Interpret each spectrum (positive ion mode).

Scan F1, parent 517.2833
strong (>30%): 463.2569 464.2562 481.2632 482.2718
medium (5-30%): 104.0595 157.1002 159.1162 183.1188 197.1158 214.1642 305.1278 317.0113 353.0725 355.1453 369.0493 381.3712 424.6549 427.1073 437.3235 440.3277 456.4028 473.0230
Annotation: The ion is C26H45O8S+. A better scan would help confirm this. Retention 283 s.

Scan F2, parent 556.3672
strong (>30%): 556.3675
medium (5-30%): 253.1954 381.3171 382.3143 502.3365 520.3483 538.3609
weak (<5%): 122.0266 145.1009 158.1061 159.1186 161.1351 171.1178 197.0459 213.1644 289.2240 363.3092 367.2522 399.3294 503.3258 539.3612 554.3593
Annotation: Tentative composition C30H54NO6S+. Retention 284 s.
Annotated peaks: 556.3675 = precursor; 520.3483 = C30H50NO4S+; 502.3365 = C30H48NO3S+; 399.3294 = C24H47O2S+; 382.3143 = C23H44NOS+; 381.3171 = C27H41O+; 367.2522 = C18H39O5S+; 363.3092 = C24H43S+; 253.1954 = C19H25+; 213.1644 = C16H21+; 197.0459 = C9H9O5+; 171.1178 = C13H15+; 145.1009 = C11H13+; 122.0266 = C3H8NO2S+

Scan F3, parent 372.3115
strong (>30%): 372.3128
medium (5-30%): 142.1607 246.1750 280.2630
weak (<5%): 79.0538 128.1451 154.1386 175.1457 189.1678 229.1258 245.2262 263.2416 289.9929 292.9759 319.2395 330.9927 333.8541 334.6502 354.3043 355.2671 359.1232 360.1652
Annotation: Tentative composition C21H42NO4+. Retention 287 s.

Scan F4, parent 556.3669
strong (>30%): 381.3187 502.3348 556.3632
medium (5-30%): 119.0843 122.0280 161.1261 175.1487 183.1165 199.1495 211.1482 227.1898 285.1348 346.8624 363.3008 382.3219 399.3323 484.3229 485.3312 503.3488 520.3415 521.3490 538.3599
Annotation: Losses from the precursor: 3 H2O to 502.3348. Retention 293 s.

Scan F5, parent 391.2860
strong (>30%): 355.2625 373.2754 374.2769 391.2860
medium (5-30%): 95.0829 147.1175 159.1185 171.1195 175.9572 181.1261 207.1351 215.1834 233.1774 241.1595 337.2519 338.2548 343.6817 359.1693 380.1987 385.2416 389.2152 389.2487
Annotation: The ion is C24H39O4+. Retention 294 s.

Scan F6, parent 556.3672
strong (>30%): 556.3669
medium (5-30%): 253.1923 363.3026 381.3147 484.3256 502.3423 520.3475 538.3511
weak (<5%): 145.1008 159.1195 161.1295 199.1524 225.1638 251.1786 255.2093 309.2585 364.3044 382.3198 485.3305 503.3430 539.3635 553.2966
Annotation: Tentative composition C30H54NO6S+. A better scan would help confirm this. Retention 295 s.

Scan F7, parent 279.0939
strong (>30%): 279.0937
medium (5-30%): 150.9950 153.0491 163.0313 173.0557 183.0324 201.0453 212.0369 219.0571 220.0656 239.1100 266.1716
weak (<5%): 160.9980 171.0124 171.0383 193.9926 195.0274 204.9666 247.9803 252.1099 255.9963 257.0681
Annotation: Tentative composition C18H16OP+. Retention 295 s.

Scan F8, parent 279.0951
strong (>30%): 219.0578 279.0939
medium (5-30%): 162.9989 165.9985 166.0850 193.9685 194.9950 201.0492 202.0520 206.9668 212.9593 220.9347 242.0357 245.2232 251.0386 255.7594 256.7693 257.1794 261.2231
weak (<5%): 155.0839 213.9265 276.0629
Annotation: Tentative composition C18H16OP+. A better scan would help confirm this. Retention 299 s.

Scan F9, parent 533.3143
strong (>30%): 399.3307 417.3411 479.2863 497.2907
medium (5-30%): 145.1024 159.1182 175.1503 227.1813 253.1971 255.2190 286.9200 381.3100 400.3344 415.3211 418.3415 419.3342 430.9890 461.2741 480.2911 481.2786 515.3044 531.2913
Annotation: Ion C27H49O8S+, likely [M+H]+ of C27H48O8S; structure open. Retention 300 s.

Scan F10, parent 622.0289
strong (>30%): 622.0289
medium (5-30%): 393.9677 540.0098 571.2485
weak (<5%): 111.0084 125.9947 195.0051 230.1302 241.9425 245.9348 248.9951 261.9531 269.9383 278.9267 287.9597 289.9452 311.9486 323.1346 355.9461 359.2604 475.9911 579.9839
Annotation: Losses from the precursor: C3H6 to 579.9839. By mass alone: 111.0084 C5H3O3+. Retention 302 s.

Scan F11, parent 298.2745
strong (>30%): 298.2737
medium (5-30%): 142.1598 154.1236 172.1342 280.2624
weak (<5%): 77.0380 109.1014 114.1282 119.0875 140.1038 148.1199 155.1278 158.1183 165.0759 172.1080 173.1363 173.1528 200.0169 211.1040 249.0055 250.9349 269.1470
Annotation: The ion is C18H36NO2+. Retention 303 s.

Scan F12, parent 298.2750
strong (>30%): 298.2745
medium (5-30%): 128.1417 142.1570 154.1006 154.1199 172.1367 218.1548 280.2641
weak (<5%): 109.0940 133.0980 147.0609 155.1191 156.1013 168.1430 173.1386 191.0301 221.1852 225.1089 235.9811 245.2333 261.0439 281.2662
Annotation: The ion is C18H36NO2+. Retention 306 s.

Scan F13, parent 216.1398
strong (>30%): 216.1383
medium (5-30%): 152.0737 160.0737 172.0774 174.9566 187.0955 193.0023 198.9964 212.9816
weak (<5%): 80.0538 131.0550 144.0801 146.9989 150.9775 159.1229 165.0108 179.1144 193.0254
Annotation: Tentative composition C14H18NO+. A better scan would help confirm this. Retention 324 s.

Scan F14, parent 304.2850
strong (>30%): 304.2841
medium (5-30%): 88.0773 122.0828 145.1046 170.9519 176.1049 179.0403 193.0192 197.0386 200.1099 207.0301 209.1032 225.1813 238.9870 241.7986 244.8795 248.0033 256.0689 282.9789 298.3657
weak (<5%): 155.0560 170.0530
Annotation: Tentative composition C17H38NO3+. A better scan would help confirm this. Retention 330 s.

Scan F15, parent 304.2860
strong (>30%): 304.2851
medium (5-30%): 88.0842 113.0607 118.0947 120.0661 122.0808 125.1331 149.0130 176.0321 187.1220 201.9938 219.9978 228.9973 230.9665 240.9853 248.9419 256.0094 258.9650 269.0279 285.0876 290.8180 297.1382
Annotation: Tentative composition C17H38NO3+. A better scan would help confirm this. Retention 331 s.

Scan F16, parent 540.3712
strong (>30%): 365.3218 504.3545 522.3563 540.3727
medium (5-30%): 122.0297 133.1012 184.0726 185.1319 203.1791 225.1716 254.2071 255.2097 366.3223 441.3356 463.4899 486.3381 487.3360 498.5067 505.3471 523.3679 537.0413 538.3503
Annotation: Tentative composition C30H54NO5S+. A better scan would help confirm this. Retention 334 s.

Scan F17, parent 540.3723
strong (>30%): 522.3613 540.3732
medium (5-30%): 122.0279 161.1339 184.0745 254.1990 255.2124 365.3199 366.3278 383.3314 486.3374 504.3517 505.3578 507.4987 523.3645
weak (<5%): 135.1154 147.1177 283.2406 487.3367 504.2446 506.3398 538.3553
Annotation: Tentative composition C30H54NO5S+. Retention 335 s.
Annotated peaks: 540.3732 = precursor; 522.3613 = C30H52NO4S+; 504.3517 = C30H50NO3S+; 383.3314 = C27H43O+; 366.3278 = C27H42+•; 365.3199 = C27H41+; 255.2124 = C19H27+; 184.0745 = C9H12O4+•; 147.1177 = C11H15+; 122.0279 = C3H8NO2S+

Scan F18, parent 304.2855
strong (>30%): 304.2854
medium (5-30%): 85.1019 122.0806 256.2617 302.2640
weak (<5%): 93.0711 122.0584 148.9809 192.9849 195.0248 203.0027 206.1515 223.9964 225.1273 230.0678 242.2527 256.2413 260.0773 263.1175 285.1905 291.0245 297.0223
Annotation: Tentative composition C17H38NO3+. Retention 337 s.

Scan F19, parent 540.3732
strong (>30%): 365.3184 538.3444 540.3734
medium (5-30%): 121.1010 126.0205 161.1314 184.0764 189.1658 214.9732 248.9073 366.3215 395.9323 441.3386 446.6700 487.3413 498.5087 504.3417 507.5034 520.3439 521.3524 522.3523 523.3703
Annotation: By mass alone: 121.1010 C9H13+. Retention 337 s.

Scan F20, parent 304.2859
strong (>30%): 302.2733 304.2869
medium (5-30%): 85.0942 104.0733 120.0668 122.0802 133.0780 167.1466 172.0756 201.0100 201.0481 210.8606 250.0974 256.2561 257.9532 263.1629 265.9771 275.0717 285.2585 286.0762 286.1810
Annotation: Tentative composition C17H38NO3+. A better scan would help confirm this. Retention 339 s.

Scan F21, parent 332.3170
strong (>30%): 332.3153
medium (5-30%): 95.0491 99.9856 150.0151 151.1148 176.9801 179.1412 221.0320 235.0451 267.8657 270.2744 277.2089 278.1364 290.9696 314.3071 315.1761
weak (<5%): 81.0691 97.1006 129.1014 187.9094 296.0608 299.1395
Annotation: Tentative composition C19H42NO3+. A better scan would help confirm this. Retention 340 s.

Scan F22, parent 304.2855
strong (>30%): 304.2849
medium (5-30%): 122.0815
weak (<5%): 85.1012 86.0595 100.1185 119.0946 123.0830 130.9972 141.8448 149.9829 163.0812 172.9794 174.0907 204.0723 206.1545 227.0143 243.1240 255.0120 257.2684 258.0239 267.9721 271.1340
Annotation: Tentative composition C17H38NO3+. Retention 344 s.
Annotated peaks: 304.2849 = precursor; 122.0815 = C4H12NO3+; 86.0595 = C4H8NO+; 85.1012 = C6H13+

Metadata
Source: Mus musculus
Mass spectrometer: maXis
Study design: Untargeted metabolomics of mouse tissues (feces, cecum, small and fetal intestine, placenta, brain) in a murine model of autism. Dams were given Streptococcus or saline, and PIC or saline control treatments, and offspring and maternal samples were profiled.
Material: fetal intestine
Treatment: Streptococcus with saline
Study: CalTech murine model autism study
Tags: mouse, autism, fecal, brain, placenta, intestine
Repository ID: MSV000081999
